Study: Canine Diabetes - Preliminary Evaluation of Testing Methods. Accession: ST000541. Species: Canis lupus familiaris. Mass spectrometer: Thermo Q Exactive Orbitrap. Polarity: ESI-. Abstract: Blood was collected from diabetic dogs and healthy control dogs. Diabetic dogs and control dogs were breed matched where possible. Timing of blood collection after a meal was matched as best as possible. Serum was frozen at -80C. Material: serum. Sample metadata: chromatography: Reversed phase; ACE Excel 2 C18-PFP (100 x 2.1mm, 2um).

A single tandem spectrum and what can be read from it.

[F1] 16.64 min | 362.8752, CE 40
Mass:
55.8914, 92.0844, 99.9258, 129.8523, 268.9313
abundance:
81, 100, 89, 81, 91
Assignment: Likely inorganic or metal-containing ion.
